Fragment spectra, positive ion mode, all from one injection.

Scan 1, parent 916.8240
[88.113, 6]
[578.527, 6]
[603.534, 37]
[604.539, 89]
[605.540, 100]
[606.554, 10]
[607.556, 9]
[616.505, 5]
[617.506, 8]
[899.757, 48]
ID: Best ion formula, uncertain: C58H108NO6+. The selected precursor is its M+2 isotope peak. RT = 600 s

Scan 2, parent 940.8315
[88.113, 26]
[577.520, 2] <C37H69O4+>
[601.514, 1]
[603.536, 4] <C39H71O4+>
[625.521, 1]
[627.537, 2] <C41H71O4+>
[629.552, 10] <C41H73O4+>
[923.774, 3]
[937.812, 1]
[940.829, 100] <C60H110NO6+ (precursor)>
ID: Best ion formula, uncertain: C60H110NO6+. RT = 600 s

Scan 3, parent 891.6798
[88.113, 6]
[575.499, 4] <C37H67O4+>
[576.505, 8] <C39H69K+•>
[577.516, 3] <C37H69O4+>
[578.518, 6] <C39H71K+•>
[603.533, 10] <C39H71O4+>
[604.536, 19] <C41H73K+•>
[611.593, 1] <C39H79O4+>
[874.744, 1]
[891.686, 100] <C55H96KO6+ (precursor)>
ID: Best ion formula, uncertain: C55H96KO6+. RT = 601 s

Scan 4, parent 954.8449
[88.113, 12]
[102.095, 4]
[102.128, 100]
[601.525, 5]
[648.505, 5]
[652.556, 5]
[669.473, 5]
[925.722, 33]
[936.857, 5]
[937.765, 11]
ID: Best ion formula, uncertain: C61H112NO6+. This scan alone may not settle the call. RT = 603 s

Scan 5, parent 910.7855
[563.499, 11] <C36H67O4+>
[565.519, 9] <C36H69O4+>
[589.519, 9] <C38H69O4+>
[591.533, 4] <C38H71O4+>
[623.501, 4] <C41H67O4+>
[637.515, 4] <C42H69O4+>
[828.711, 3] <C52H94NO6+ loss of C6H10>
[892.836, 12]
[893.761, 6] <C58H101O6+ loss of NH3>
[910.785, 100] <C58H104NO6+ (precursor)>
ID: Ion formula C58H104NO6+; adduct and structure open. RT = 617 s

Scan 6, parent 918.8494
[88.113, 47]
[575.501, 6] <C37H67O4+>
[577.520, 3] <C37H69O4+>
[601.519, 1]
[603.535, 14] <C39H71O4+>
[613.892, 1]
[614.894, 2]
[619.527, 1]
[915.915, 2]
[918.843, 100] <C58H112NO6+ (precursor)>
ID: Best ion formula, uncertain: C58H112NO6+. RT = 617 s

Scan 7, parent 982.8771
[88.112, 1]
[102.128, 17]
[575.518, 1]
[577.517, 1] <C37H69O4+>
[603.535, 2] <C39H71O4+>
[603.552, 2] <C36H75O6+>
[627.520, 1]
[647.504, 1]
[848.775, 3]
[982.866, 100]
ID: Best ion formula, uncertain: C63H116NO6+. This scan alone may not settle the call. RT = 618 s

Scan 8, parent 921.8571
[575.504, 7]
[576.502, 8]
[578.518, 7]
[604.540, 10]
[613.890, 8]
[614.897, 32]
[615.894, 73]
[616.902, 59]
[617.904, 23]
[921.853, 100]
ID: Best ion formula, uncertain: C57H113N2O6+. Another ion of the same compound would help confirm this. RT = 622 s

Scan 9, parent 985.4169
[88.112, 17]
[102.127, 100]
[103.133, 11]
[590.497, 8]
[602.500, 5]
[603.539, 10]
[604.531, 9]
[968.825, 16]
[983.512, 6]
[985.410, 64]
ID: Small ions: 102.127 C6H16N+, 88.112 C5H14N+. RT = 628 s

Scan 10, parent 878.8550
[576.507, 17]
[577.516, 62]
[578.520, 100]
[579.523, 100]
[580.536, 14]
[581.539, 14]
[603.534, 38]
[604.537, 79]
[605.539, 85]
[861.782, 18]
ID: Best ion formula, uncertain: C56H112NO5+. Much of the strong signal is not assigned to this ion. RT = 634 s

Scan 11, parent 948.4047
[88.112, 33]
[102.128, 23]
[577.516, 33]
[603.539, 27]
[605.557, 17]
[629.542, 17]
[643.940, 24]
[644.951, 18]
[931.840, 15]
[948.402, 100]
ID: Small ions: 102.128 C6H16N+, 88.112 C5H14N+. RT = 641 s

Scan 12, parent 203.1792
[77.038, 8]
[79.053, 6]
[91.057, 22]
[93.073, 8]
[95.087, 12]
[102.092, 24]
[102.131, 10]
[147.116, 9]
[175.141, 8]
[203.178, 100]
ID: Best ion formula, uncertain: C15H23+. RT = 654 s

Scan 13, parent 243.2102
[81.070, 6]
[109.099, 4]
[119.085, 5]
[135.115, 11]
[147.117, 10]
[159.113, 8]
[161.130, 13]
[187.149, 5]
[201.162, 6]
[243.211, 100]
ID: Best ion formula, uncertain: C18H27+. RT = 654 s

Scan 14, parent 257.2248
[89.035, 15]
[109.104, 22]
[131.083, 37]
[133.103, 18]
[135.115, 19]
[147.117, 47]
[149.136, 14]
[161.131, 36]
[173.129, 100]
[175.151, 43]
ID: Small ions: 147.117 C11H15+. RT = 655 s

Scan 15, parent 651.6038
[215.177, 2]
[229.198, 2]
[273.261, 2]
[349.309, 3] <C23H41O2+>
[363.325, 18] <C24H43O2+>
[369.352, 26] <C27H45+>
[375.323, 5] <C25H43O2+>
[539.491, 2]
[649.572, 2]
[651.606, 100] <C45H79O2+ (precursor)>
ID: A weak lead: CE 18:1, C45H78O2, [M+H]+. RT = 656 s

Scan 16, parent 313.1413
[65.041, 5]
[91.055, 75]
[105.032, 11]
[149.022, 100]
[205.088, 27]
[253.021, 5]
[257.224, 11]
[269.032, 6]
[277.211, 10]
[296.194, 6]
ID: Best ion formula, uncertain: C19H21O4+. The call may need more than this one scan. RT = 664 s

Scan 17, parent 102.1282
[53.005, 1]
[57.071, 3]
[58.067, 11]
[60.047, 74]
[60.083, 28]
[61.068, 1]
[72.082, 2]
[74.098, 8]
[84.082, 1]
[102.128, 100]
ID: Best ion formula, uncertain: C6H16N+. RT = 667 s

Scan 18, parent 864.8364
[563.546, 20]
[565.507, 10]
[565.554, 69] <C37H73O3+>
[577.514, 20]
[579.539, 10]
[590.545, 9]
[591.567, 100] <C39H75O3+>
[593.572, 10]
[593.586, 8] <C39H77O3+>
[847.809, 9] <C55H107O5+ loss of NH3>
ID: Best ion formula, uncertain: C55H110NO5+. RT = 671 s

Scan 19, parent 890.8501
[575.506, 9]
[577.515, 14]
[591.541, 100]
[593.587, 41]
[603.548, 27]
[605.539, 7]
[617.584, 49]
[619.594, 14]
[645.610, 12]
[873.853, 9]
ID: Ion formula C57H112NO5+; adduct and structure open. This scan alone may not settle the call. RT = 673 s

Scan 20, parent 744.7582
[111.118, 4] <C8H15+>
[279.225, 5]
[298.276, 6] <C18H36NO2+>
[447.495, 35] <C32H63+>
[464.518, 5] <C32H66N+>
[543.601, 3]
[615.609, 3] <C42H79O2+>
[727.502, 4]
[727.732, 83] <C50H95O2+ loss of NH3>
[744.757, 100] <C50H98NO2+ (precursor)>
ID: Ion C50H98NO2+, likely [M+NH4]+ of C50H94O2; structure open. RT = 683 s.
Possible structures for C50H94O2 [M+NH4]+ (probability): dotriacontyl (9Z,12Z,15Z)-octadeca-9,12,15-trienoate, CCC=CCC=CCC=CCCCCCCCC(=O)OCCCCCCCCCCCCCCCCCCCCCCCCCCCCCCCC, p=28%; CCC=CCC=CCC=CCCCCCCCC(=O)OCCCCCCCCCCCCCCCCCCCCCCCCCCCCC(C)CC, p=8%; CCC=CCC=CCC=CCCCCCCCC(=O)OCCCCCCCCCCCCCCCCCCCCCCCCCCCCCC(C)C, p=7%; none of these, p=57%

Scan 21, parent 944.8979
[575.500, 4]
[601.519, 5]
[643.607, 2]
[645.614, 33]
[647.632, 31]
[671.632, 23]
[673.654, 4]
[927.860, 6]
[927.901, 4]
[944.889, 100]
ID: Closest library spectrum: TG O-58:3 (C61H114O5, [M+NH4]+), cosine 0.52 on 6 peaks; too weak to name it. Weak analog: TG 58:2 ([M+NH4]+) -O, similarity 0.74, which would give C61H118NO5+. RT = 687 s

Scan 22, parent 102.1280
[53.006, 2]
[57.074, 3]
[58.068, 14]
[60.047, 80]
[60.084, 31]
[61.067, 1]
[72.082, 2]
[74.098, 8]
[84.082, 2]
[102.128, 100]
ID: Best ion formula, uncertain: C6H16N+. Much of the strong signal is not assigned to this ion. RT = 695 s

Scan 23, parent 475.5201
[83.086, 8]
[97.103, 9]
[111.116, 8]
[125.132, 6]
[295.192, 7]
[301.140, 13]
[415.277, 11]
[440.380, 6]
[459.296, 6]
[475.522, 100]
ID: Small ions: 125.132 C9H17+, 111.116 C8H15+, 83.086 C6H11+. RT = 718 s

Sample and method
Species named by the depositors: Homo sapiens
Method: reversed-phase LC-MS QTOF positive mode
Neuropathy: Neuropathy
Clinical group: Diabetic
Data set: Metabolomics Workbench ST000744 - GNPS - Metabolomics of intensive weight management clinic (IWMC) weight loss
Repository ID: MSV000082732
